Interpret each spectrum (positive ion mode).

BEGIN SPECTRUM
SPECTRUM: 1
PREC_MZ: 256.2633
83.0854  4 C6H11+
88.0760  12 C4H10NO+
102.0908  5 C5H12NO+
116.1075  4 C6H14NO+
144.1379  3 C8H18NO+
149.0110  4
200.2012  3 C12H26NO+
256.2631  100 C16H34NO+ precursor
END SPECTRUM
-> [M+H]+ of C16H33NO; probably Palmitamide, CCCCCCCCCCCCCCCC(N)=O or a near isomer. Likely class: Fatty Acyls. Confidence 0.73. Eluted at 8.0 min.
Ranked candidates for C16H33NO [M+H]+: Palmitamide, CCCCCCCCCCCCCCCC(N)=O, p=73%; not listed, p=27%

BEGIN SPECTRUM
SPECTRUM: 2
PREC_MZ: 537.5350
129.9864  4
281.2944  13 C18H37N2+
282.2791  100 C18H36NO+
283.2811  20
284.2851  5
299.3072  20
300.3084  4
537.5336  5 C34H69N2O2+ precursor
END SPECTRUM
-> [M+H]+ of C34H68N2O2; a weak lead is N-[2-(hexadecanoylamino)ethyl]hexadecanamide, CCCCCCCCCCCCCCCC(=O)NCCNC(=O)CCCCCCCCCCCCCCC or something close to it. Likely class: Fatty Acyls. A better scan would help confirm this. Confidence 0.67. Eluted at 11.6 min.
Ranked candidates for C34H68N2O2 [M+H]+: N-[2-(hexadecanoylamino)ethyl]hexadecanamide, CCCCCCCCCCCCCCCC(=O)NCCNC(=O)CCCCCCCCCCCCCCC, p=67%; not listed, p=33%

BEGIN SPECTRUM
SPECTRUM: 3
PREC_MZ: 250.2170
72.0823  4
81.0335  14 C5H5O+
81.0698  6 C6H9+
95.0503  4
95.0853  5 C7H11+
98.0598  16 C5H8NO+
124.0766  19 C7H10NO+
138.0897  5
150.0918  8 C9H12NO+
152.1077  10 C9H14NO+
165.1167  4
179.1418  4
222.2235  5
250.2160  100 C16H28NO+ precursor
END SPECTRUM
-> A weak lead: FA 12:2 amide of pyrrolidine, C16H27NO, [M+H]+. Confidence 0.67. Eluted at 7.1 min.

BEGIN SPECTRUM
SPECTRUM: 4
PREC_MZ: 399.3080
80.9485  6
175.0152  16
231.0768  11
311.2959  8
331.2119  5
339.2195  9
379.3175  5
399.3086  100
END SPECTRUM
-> Composition C21H44NaO5+; not identified further. Another ion of the same compound would help confirm this. Eluted at 7.9 min.

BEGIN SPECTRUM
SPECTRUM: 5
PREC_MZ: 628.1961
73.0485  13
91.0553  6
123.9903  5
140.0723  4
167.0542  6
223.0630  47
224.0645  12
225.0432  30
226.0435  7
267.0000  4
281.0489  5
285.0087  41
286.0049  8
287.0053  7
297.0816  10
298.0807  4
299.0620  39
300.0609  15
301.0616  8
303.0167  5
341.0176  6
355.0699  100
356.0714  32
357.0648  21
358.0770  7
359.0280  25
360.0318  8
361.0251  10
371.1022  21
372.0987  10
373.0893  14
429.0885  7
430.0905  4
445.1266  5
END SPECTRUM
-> Likely siloxane background ion. Confidence 0.95. Eluted at 9.2 min.

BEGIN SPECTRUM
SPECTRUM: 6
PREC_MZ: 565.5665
281.2956  15 C18H37N2+
282.2788  100 C18H36NO+
283.2847  19
299.3049  28 C18H39N2O+
300.3061  4
309.3257  15 C20H41N2+
310.3101  92 C20H40NO+
311.3130  23
327.3368  27 C20H43N2O+
328.3379  7
565.5718  10 C36H73N2O2+ precursor
END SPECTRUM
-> [M+H]+ of C36H72N2O2; probably N-[2-(hexadecanoylamino)ethyl]octadecanamide, CCCCCCCCCCCCCCCCCC(=O)NCCNC(=O)CCCCCCCCCCCCCCC or a near isomer. Likely class: Fatty Acyls. Confidence 0.73. Eluted at 10.1 min.
Ranked candidates for C36H72N2O2 [M+H]+: N-[2-(hexadecanoylamino)ethyl]octadecanamide, CCCCCCCCCCCCCCCCCC(=O)NCCNC(=O)CCCCCCCCCCCCCCC, p=73%; not listed, p=27%

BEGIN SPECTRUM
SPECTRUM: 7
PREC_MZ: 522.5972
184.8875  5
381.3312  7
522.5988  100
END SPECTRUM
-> Ion formula probably C36H76N+. A better scan would help confirm this. Eluted at 9.3 min.

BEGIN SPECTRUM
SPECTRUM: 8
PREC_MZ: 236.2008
69.0721  4
81.0343  22 C5H5O+
81.0699  6 C6H9+
83.0504  3
84.0812  4 C5H10N+
86.0982  6
93.0686  2
95.0485  8 C6H7O+
105.0708  3 C8H9+
107.0857  3 C8H11+
109.0613  2
109.1014  2 C8H13+
112.0751  17 C6H10NO+
122.0965  4 C8H12N+
123.1161  4 C9H15+
124.1105  4
133.1000  6
138.0911  20 C8H12NO+
138.1285  3 C9H16N+
151.1113  18 C10H15O+
152.1111  2
152.1429  2 C10H18N+
164.1082  2
165.1114  3
166.1243  6
178.1225  4 C11H16NO+
179.1320  2
180.1383  2 C11H18NO+
208.2064  6 C14H26N+
236.2005  100 C15H26NO+ precursor
END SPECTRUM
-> Likely the lipid FA 10:2 amide of piperidine (C15H25NO, [M+H]+). Confidence 0.76. Eluted at 6.7 min.

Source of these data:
Source given for the study: food metagenome
MS platform: maXis
Preparation in this study: Foods extracted in ethanol; C18 reversed-phase UHPLC on a Bruker maXis Impact, positive polarity LC-MS/MS.
Sample metadata: dose: 10x dilution; material: food; extract: ethanol; method: C18 RP-UHPLC, positive mode, maXis Impact
Data set: FOOD Project - Plate 1
